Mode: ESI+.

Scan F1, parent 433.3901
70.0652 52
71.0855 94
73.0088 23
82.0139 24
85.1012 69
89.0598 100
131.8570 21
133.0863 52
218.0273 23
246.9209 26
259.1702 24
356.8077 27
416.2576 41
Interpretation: Low-mass fragments fit 89.0598 C4H9O2+, 85.1012 C6H13+, 71.0855 C5H11+, 70.0652 C4H8N+. Commonly read as 89.0598 (polyethylene glycol unit), 70.0652 (proline immonium), though other structures fit. Observed at 4.0 min. CE 35.

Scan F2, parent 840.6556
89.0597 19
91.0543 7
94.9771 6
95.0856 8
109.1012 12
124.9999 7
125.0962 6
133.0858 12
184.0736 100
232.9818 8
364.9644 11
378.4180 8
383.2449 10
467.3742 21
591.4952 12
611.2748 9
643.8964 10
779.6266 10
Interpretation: Low-mass fragments fit 125.0962 C8H13O+, 109.1012 C8H13+, 95.0856 C7H11+, 91.0543 C7H7+, 89.0597 C4H9O2+. Commonly read as 89.0597 (polyethylene glycol unit), though other structures fit. Observed at 4.0 min. CE 35.

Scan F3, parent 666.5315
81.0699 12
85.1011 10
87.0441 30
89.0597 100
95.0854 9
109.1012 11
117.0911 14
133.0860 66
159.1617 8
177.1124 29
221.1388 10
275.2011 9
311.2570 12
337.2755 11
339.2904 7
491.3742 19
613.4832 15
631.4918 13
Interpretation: Tentative composition C39H72NO7+. This scan alone may not settle the call. Estimated probability 0.69. The spectrum may be mixed. Observed at 4.0 min. CE 35.
Assigned peaks: m/z 81.0699 C6H9+ | m/z 85.1011 C6H13+ | m/z 87.0441 C4H7O2+ | m/z 95.0854 C7H11+ | m/z 109.1012 C8H13+ | m/z 117.0911 C6H13O2+ | m/z 275.2011 C18H27O2+ | m/z 311.2570 C19H35O3+ | m/z 337.2755 C24H35N+• | m/z 339.2904 C21H39O3+ | m/z 491.3742 C30H51O5+ | m/z 613.4832 C39H65O5+ loss of 2 H2O + NH3 | m/z 631.4918 C39H67O6+ loss of H2O + NH3
Candidates for C39H68O7 [M+NH4]+, with the chance of each: Uvaricin, CCCCCCCCCCC(OC(C)=O)C1CCC(C2CCC(C(O)CCCCCCCCCCCCC3=CC(C)OC3=O)O2)O1: 20% | something else: 80%

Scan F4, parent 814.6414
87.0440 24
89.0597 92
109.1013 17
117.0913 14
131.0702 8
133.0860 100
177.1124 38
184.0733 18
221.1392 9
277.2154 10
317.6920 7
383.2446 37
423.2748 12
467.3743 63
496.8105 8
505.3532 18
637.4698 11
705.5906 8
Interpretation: Low-mass fragments fit 131.0702 C6H11O3+, 117.0913 C6H13O2+, 109.1013 C8H13+, 89.0597 C4H9O2+, 87.0440 C4H7O2+. Commonly read as 89.0597 (polyethylene glycol unit), though other structures fit. The spectrum may be mixed. Observed at 4.0 min. CE 35.

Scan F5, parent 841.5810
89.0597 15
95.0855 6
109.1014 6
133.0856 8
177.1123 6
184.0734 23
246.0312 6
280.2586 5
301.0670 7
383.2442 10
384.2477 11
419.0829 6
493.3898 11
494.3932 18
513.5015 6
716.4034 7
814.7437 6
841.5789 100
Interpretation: Low-mass fragments fit 109.1014 C8H13+, 95.0855 C7H11+, 89.0597 C4H9O2+. Commonly read as 89.0597 (polyethylene glycol unit), though other structures fit. Observed at 4.0 min. CE 35.

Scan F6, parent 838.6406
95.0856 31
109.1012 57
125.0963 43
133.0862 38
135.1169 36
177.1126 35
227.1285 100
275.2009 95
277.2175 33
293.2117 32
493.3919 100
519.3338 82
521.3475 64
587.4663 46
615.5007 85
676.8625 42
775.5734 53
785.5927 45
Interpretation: Low-mass fragments fit 135.1169 C10H15+, 125.0963 C8H13O+, 109.1012 C8H13+, 95.0856 C7H11+. Observed at 4.0 min. CE 35.

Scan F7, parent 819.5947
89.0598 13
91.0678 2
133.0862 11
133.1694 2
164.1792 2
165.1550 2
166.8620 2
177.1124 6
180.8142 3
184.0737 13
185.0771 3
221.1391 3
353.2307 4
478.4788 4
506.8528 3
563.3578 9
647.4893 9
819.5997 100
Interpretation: Low-mass fragments fit 89.0598 C4H9O2+. Commonly read as 89.0598 (polyethylene glycol unit), though other structures fit. Observed at 4.0 min. CE 35.

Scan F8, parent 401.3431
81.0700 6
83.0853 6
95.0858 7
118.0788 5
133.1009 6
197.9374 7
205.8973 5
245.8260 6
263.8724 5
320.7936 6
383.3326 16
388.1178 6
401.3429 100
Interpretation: Tentative composition C27H45O2+. Likely class: Steroids and steroid derivatives. Estimated probability 0.71. Observed at 4.0 min. CE 35.
Assigned peaks: m/z 81.0700 C6H9+ | m/z 83.0853 C6H11+ | m/z 95.0858 C7H11+ | m/z 118.0788 C9H10+• | m/z 383.3326 C27H43O+ loss of H2O | m/z 401.3429 precursor
Candidates for C27H44O2 [M+H]+, with the chance of each: Calcidiol, C=C1CCC(O)CC1=CC=C1CCCC2(C)C1CCC2C(C)CCCC(C)(C)O: 14% | cholesta-5,7-dien-3beta,25-diol, CC(CCCC(C)(C)O)C1CCC2C3=CC=C4CC(O)CCC4(C)C3CCC21C: 9% | Colestolone, CC(C)CCCC(C)C1CC(=O)C2=C3CCC4CC(O)CCC4(C)C3CCC21C: 8% | 7-Oxocholesterol, CC(C)CCCC(C)C1CCC2C3C(=O)C=C4CC(O)CCC4(C)C3CCC12C: 7% | CC(C)CCCC(C)C1CCC2C3C(C=O)=C4CC(O)CCC4(C)C3CCC12C: 4% | something else: 58%

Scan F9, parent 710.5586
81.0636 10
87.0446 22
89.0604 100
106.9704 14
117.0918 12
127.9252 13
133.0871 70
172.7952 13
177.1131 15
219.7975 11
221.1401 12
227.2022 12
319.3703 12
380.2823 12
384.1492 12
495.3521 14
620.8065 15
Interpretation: Tentative composition C41H76NO8+. This scan alone may not settle the call. Observed at 4.0 min. CE 35.

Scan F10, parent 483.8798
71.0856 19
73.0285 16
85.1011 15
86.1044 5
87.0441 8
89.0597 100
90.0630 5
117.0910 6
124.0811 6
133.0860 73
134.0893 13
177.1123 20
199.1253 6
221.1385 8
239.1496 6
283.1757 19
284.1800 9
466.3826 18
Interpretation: Low-mass fragments fit 117.0910 C6H13O2+, 89.0597 C4H9O2+, 87.0441 C4H7O2+, 85.1011 C6H13+, 73.0285 C3H5O2+, 71.0856 C5H11+. Commonly read as 89.0597 (polyethylene glycol unit), though other structures fit. The spectrum may be mixed. Observed at 4.0 min. CE 35.

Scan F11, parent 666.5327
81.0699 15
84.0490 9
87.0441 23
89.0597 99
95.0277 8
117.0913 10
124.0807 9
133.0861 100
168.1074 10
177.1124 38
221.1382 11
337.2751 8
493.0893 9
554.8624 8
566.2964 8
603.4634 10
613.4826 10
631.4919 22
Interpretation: Tentative composition C39H72NO7+. This scan alone may not settle the call. Estimated probability 0.69. The spectrum may be mixed. Observed at 4.0 min. CE 35.
Assigned peaks: m/z 81.0699 C6H9+ | m/z 87.0441 C4H7O2+ | m/z 117.0913 C6H13O2+ | m/z 337.2751 C21H37O3+ | m/z 603.4634 C37H63O6+ loss of C2H9NO | m/z 613.4826 C39H65O5+ loss of 2 H2O + NH3 | m/z 631.4919 C39H67O6+ loss of H2O + NH3
Candidates for C39H68O7 [M+NH4]+, with the chance of each: Uvaricin, CCCCCCCCCCC(OC(C)=O)C1CCC(C2CCC(C(O)CCCCCCCCCCCCC3=CC(C)OC3=O)O2)O1: 20% | something else: 80%

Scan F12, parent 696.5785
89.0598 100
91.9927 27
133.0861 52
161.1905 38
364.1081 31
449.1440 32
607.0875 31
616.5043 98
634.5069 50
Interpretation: Tentative composition C41H78NO7+. Estimated probability 0.70. Observed at 4.0 min. CE 35.
Assigned peaks: m/z 616.5043 C39H68O5+• | m/z 634.5069 C38H68NO6+ loss of C3H10O

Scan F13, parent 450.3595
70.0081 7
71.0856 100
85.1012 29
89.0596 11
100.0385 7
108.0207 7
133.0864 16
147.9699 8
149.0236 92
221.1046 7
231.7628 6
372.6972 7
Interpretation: Low-mass fragments fit 89.0596 C4H9O2+, 85.1012 C6H13+, 71.0856 C5H11+. Observed at 4.0 min. CE 35.

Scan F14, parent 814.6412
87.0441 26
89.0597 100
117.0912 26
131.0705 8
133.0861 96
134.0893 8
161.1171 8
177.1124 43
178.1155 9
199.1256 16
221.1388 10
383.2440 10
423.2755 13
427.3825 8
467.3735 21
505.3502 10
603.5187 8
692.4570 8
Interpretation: Low-mass fragments fit 161.1171 C8H17O3+, 131.0705 C6H11O3+, 117.0912 C6H13O2+, 89.0597 C4H9O2+, 87.0441 C4H7O2+. Commonly read as 89.0597 (polyethylene glycol unit), though other structures fit. The spectrum may be mixed. Observed at 4.0 min. CE 35.

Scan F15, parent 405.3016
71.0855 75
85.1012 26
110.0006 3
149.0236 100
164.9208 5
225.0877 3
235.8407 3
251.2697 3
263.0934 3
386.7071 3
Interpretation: [M+H]+ of C25H40O4; a weak lead is 2-O-(6-methylheptyl) 1-O-nonyl benzene-1,2-dicarboxylate, CCCCCCCCCOC(=O)c1ccccc1C(=O)OCCCCCC(C)C or something close to it. Estimated probability 0.52. Observed at 4.0 min. CE 35.
Assigned peaks: m/z 71.0855 C5H11+ | m/z 85.1012 C6H13+ | m/z 149.0236 C8H5O3+

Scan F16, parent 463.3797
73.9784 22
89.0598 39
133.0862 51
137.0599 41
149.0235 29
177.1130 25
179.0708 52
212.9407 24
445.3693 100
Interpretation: Tentative composition C29H51O4+. This scan alone may not settle the call. Estimated probability 0.69. Observed at 4.1 min. CE 35.
Assigned peaks: m/z 137.0599 C8H9O2+ | m/z 149.0235 C8H5O3+ | m/z 179.0708 C10H11O3+ | m/z 445.3693 C29H49O3+ loss of H2O
Candidates for C29H50O4 [M+H]+, with the chance of each: Alpha-Tocospiro A, CC(=O)C1(O)C(C)=C(C)C(=O)C12CCC(C)(CCCC(C)CCCC(C)CCCC(C)C)O2: 11% | something else: 89%

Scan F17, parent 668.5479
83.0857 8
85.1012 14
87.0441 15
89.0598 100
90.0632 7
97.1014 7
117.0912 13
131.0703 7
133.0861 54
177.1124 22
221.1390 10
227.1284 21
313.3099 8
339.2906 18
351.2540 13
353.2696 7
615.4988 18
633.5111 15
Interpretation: Ion C39H74NO7+, likely [M+NH4]+ of C39H70O7; structure open. Estimated probability 0.79. The spectrum may be mixed. Observed at 4.1 min. CE 35.
Assigned peaks: m/z 83.0857 C6H11+ | m/z 85.1012 C6H13+ | m/z 87.0441 C4H7O2+ | m/z 97.1014 C7H13+ | m/z 117.0912 C6H13O2+ | m/z 131.0703 C6H11O3+ | m/z 227.1284 C12H19O4+ | m/z 313.3099 C20H41O2+ | m/z 339.2906 C21H39O3+ | m/z 351.2540 C21H35O4+ | m/z 353.2696 C21H37O4+ | m/z 615.4988 C39H67O5+ loss of 2 H2O + NH3 | m/z 633.5111 C39H69O6+ loss of H2O + NH3

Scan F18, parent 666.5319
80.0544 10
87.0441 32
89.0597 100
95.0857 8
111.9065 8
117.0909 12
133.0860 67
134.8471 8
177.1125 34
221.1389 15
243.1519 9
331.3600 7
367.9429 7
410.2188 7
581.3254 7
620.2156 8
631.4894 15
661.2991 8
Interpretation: Tentative composition C39H72NO7+. This scan alone may not settle the call. Estimated probability 0.69. The spectrum may be mixed. Observed at 4.1 min. CE 35.
Assigned peaks: m/z 87.0441 C4H7O2+ | m/z 95.0857 C7H11+ | m/z 117.0909 C6H13O2+
Candidates for C39H68O7 [M+NH4]+, with the chance of each: Uvaricin, CCCCCCCCCCC(OC(C)=O)C1CCC(C2CCC(C(O)CCCCCCCCCCCCC3=CC(C)OC3=O)O2)O1: 20% | something else: 80%

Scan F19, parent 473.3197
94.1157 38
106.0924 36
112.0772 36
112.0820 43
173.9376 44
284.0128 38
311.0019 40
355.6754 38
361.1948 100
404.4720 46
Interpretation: Tentative composition C29H46O3P+. This scan alone may not settle the call. Observed at 4.1 min. CE 35.

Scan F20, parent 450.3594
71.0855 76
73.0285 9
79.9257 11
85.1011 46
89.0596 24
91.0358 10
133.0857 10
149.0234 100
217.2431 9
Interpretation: Low-mass fragments fit 89.0596 C4H9O2+, 85.1011 C6H13+, 73.0285 C3H5O2+, 71.0855 C5H11+. Commonly read as 89.0596 (polyethylene glycol unit), though other structures fit. Observed at 4.1 min. CE 35.

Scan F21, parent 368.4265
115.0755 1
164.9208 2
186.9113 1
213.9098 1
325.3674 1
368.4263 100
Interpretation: Tentative composition C25H54N+. Observed at 4.1 min. CE 35.

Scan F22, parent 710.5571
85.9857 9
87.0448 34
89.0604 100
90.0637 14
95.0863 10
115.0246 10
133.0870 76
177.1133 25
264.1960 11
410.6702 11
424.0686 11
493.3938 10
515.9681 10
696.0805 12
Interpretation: Tentative composition C41H76NO8+. This scan alone may not settle the call. The spectrum may be mixed. Observed at 4.1 min. CE 35.

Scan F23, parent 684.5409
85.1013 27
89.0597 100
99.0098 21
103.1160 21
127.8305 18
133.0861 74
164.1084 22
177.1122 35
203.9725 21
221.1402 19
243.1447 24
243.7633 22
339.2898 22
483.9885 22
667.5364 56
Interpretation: Tentative composition C39H74NO8+. This scan alone may not settle the call. Estimated probability 0.72. The spectrum may be mixed. Observed at 4.1 min. CE 35.
Assigned peaks: m/z 85.1013 C6H13+ | m/z 339.2898 C21H39O3+ | m/z 667.5364 C39H73NO7+•

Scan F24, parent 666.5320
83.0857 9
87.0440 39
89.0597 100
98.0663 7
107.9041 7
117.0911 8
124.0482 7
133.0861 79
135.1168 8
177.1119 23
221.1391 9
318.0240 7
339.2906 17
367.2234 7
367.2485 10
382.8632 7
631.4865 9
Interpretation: Tentative composition C39H72NO7+. This scan alone may not settle the call. Estimated probability 0.69. Observed at 4.1 min. CE 35.
Assigned peaks: m/z 83.0857 C6H11+ | m/z 87.0440 C4H7O2+ | m/z 117.0911 C6H13O2+ | m/z 135.1168 C10H15+ | m/z 339.2906 C21H39O3+ | m/z 367.2485 C21H35O5+
Candidates for C39H68O7 [M+NH4]+, with the chance of each: Uvaricin, CCCCCCCCCCC(OC(C)=O)C1CCC(C2CCC(C(O)CCCCCCCCCCCCC3=CC(C)OC3=O)O2)O1: 20% | something else: 80%

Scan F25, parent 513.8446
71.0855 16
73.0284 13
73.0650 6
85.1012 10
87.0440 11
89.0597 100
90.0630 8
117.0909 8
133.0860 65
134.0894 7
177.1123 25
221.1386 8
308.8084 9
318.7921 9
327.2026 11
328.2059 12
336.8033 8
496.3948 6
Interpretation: Low-mass fragments fit 117.0909 C6H13O2+, 89.0597 C4H9O2+, 87.0440 C4H7O2+, 85.1012 C6H13+, 73.0650 C4H9O+, 73.0284 C3H5O2+, 71.0855 C5H11+. Commonly read as 89.0597 (polyethylene glycol unit), though other structures fit. Observed at 4.1 min. CE 35.

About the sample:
Source: Homo sapiens
Acquired on: Obitrap ID-X Tribrid
Method: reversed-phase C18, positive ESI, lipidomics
Time: 2-10 days (fresh, pre-placement)
Material: tibial bone
Decomposition stage: Fresh
Clinical group: deceased body donor
Data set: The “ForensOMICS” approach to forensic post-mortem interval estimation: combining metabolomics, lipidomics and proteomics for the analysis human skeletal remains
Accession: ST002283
